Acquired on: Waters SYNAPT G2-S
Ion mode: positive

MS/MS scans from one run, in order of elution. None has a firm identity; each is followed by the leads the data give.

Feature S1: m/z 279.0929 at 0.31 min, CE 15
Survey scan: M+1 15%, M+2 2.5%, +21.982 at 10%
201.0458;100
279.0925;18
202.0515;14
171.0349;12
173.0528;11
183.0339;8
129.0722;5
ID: [M+H]+ of C18H15OP; best candidate, uncertain: Triphenylphosphine oxide, O=P(c1ccccc1)(c1ccccc1)c1ccccc1. This scan alone may not settle the call.
Candidates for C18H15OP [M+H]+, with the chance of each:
  Triphenylphosphine oxide, O=P(c1ccccc1)(c1ccccc1)c1ccccc1, p=0.52
  none of these, p=0.48
Peak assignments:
  201.0458: C12H10OP+
  279.0925: precursor

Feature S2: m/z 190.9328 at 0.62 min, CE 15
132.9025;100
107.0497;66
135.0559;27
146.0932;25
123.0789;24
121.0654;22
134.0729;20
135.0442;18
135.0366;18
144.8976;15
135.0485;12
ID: Unassigned.

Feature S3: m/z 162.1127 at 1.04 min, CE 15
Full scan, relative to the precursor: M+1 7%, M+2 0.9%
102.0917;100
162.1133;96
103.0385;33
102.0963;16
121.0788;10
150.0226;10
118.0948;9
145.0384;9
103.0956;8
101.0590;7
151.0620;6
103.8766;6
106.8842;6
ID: Ion C7H16NO3+, likely [M]+ of C7H16NO3; structure open. This scan alone may not settle the call.
Candidates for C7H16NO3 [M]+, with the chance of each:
  CC(=O)OC(O)C[N+](C)(C)C (in silico), p=0.12
  Carnitine, C[N+](C)(C)CC(O)CC(=O)O, p=0.10
  (2-hydroxy-3-methoxy-3-oxopropyl)-trimethylazanium, COC(=O)C(O)C[N+](C)(C)C, p=0.06
  none of these, p=0.72
Peak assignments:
  101.0590: C5H9O2+
  102.0917: C5H12NO+
  103.0385: C4H7O3+
  162.1133: precursor
